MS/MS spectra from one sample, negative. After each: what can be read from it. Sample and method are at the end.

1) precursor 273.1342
{273.1349, 100} <C13H21O6- (precursor)>
{59.0138, 67} <C2H3O2->
{213.0775, 66} <C10H13O5->
{240.8716, 56}
{87.0088, 45} <C3H3O3->
{120.9903, 26}
ID: Ion formula probably C13H21O6-. tR 20.4 min. Energy setting: 30.

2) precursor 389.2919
{59.0138, 100} <C2H3O2->
ID: The ion is C21H41O6-. This scan alone may not settle the call. The spectrum may be mixed. tR 20.4 min. Energy setting: 30.

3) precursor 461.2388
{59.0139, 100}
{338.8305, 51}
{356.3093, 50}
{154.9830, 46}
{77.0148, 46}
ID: Ion formula probably C22H37O10-. Some main peaks are unassigned, so the spectrum may be mixed. The spectrum may be mixed. tR 20.4 min. Energy setting: 30.

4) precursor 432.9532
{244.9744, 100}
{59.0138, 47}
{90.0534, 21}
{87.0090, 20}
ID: Reads as inorganic or metal-containing ion. This scan alone may not settle the call. The spectrum may be mixed. tR 20.4 min. Energy setting: 30.

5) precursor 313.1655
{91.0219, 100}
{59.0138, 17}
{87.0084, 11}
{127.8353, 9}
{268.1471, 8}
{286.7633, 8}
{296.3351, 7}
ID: Ion formula probably C16H25O6-. This ion alone may not settle the call. Some main peaks are unassigned, so the spectrum may be mixed. The spectrum may be mixed. tR 20.4 min. Energy setting: 30.

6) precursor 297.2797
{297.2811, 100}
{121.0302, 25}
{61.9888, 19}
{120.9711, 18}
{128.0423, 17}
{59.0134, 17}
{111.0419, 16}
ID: Ion formula probably C19H37O2-. This scan alone may not settle the call. The spectrum may be mixed. tR 20.4 min. Energy setting: 30.

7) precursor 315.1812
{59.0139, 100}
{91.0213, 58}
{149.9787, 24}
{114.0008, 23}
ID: Ion formula probably C16H27O6-. The spectrum may be mixed. tR 20.4 min. Energy setting: 30.

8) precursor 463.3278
{59.0137, 100} <C2H3O2->
{403.3073, 57} <C22H43O6->
{283.2632, 42} <C18H35O2->
{200.9107, 28}
{225.0403, 27}
ID: The ion is C24H47O8-. This scan alone may not settle the call. tR 20.5 min. Energy setting: 30.

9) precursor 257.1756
{257.1761, 100} <C14H25O4- (precursor)>
{59.0136, 71} <C2H3O2->
{240.2641, 52}
{57.0346, 49} <C3H5O->
{97.0663, 48} <C6H9O->
ID: Likely formula C14H26O4 ([M-H]-, ion C14H25O4-). The spectrum may be mixed. tR 20.4 min. Energy setting: 30.

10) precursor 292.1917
{193.1608, 100}
{61.9883, 80}
{248.2029, 53} <C16H26NO->
{59.0140, 35} <C2H3O2->
{171.9749, 26}
ID: The ion is C17H26NO3-. This scan alone may not settle the call. tR 20.4 min. Energy setting: 30.

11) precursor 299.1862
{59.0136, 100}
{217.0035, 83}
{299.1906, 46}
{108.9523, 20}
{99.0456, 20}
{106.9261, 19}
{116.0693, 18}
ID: Ion formula probably C16H27O5-. The spectrum may be mixed. tR 20.4 min. Energy setting: 30.

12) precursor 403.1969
{59.0139, 100} <C2H3O2->
{87.0089, 36} <C3H3O3->
{50.8973, 30}
{128.0539, 27}
{122.9990, 26}
ID: Ion formula probably C19H31O9-. The spectrum may be mixed. tR 20.4 min. Energy setting: 30.

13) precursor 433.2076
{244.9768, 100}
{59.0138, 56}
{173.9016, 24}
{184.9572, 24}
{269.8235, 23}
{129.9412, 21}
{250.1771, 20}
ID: Ion formula probably C20H33O10-. This ion alone may not settle the call. Some main peaks are unassigned, so the spectrum may be mixed. The spectrum may be mixed. tR 20.4 min. Energy setting: 30.

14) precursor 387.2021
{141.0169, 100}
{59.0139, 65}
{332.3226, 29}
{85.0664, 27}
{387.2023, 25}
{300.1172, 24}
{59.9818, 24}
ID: Ion formula probably C19H31O8-. This scan alone may not settle the call. Some main peaks are unassigned, so the spectrum may be mixed. The spectrum may be mixed. tR 20.4 min. Energy setting: 30.

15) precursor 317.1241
{59.0139, 100} <C2H3O2->
{99.0452, 74} <C5H7O2->
{113.0616, 31} <C6H9O2->
{58.9279, 28}
{235.9729, 28}
ID: Ion formula probably C14H21O8-. The spectrum may be mixed. tR 20.4 min. Energy setting: 30.

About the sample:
Source: Caenorhabditis elegans
Instrument: Thermo Orbitrap ID-X Tribrid
Preparation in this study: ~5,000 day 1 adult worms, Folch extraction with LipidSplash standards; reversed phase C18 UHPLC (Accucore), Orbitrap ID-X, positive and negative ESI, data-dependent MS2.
Run details: method: negative mode lipidomics, C18; medium: NGM plates with OP50, 51 mM NaCl; material: whole worms (day 1 adults); genotype: wild type; time: day 1 adult
Data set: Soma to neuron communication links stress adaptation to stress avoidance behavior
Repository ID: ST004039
